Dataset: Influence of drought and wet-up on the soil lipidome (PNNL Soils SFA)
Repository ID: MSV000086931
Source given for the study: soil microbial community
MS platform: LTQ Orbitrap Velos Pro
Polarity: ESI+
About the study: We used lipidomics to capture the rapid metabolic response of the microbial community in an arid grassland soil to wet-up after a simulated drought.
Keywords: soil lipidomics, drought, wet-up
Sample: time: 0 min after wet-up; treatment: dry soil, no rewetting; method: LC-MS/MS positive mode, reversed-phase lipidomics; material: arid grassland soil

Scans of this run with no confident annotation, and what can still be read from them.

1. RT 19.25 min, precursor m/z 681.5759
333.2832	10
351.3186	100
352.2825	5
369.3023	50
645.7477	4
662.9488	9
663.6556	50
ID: Ion formula C40H77N2O6+; adduct and structure open. A better scan would help confirm this. Much of the strong signal is not assigned to this ion.

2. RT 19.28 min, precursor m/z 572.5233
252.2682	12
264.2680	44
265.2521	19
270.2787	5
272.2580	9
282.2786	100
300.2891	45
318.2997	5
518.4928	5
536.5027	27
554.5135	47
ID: Losses from the precursor: H2O to 554.5135, 2 H2O to 536.5027. A weak lead: Cer 34:0;O4, C34H69NO5, [M+H]+. Estimated probability 0.56.

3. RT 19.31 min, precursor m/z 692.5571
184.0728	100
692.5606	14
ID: Likely formula C38H78NO7P ([M+H]+, ion C38H79NO7P+). Likely class: Glycerophospholipids. Estimated probability 0.92.

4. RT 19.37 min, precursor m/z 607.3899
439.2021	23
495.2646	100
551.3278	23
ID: Losses from the precursor: C4H8 to 551.3278. Likely formula C38H55O4P ([M+H]+, ion C38H56O4P+). Estimated probability 0.88.
Candidates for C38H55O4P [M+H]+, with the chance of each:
CC(C)(C)c1ccc(OP(=O)(Oc2ccc(C(C)(C)C)cc2C(C)(C)C)Oc2ccc(C(C)(C)C)cc2C(C)(C)C)cc1 (in silico): 0.16
(2-tert-butylphenyl) bis(2,4-ditert-butylphenyl) phosphate, CC(C)(C)c1ccc(OP(=O)(Oc2ccccc2C(C)(C)C)Oc2ccc(C(C)(C)C)cc2C(C)(C)C)c(C(C)(C)C)c1: 0.04
other: 0.80

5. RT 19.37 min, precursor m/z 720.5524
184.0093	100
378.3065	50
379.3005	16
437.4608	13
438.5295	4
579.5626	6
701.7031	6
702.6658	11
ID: Ion formula C39H79NO8P+; adduct and structure open. A better scan would help confirm this.

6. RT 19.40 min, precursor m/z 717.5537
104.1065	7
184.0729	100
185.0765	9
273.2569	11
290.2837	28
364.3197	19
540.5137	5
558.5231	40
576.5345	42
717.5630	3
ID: Losses from the precursor: C2H8NO4P to 576.5345. Low-mass fragments fit 104.1065 C5H14NO+. Tentative formulas, best first: C39H78N2O7P+ 0.22.

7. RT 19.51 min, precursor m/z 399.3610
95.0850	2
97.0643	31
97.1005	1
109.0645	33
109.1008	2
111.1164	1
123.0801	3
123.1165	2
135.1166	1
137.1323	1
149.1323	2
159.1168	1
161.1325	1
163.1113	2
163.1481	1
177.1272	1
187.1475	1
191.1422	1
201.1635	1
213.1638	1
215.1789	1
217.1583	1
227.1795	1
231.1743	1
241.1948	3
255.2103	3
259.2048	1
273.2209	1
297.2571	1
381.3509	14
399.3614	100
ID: Losses from the precursor: H2O to 381.3509. Tentatively campest-4-en-3-one, CC(C)C(C)CCC(C)C1CCC2C3CCC4=CC(=O)CCC4(C)C3CCC12C (C28H46O, [M+H]+). Likely class: Steroids and steroid derivatives. Estimated probability 0.68.
Candidates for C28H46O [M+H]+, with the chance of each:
campest-4-en-3-one, CC(C)C(C)CCC(C)C1CCC2C3CCC4=CC(=O)CCC4(C)C3CCC12C: 0.68
CCC(C)CCCC(C)C1CCC2C3CCC4=CC(=O)CCC4(C)C3CCC12C: 0.03
other: 0.29

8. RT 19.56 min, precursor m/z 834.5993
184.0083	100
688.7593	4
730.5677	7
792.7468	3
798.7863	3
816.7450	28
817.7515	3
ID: Best ion formula, uncertain: C48H85NO8P+. A better scan would help confirm this.
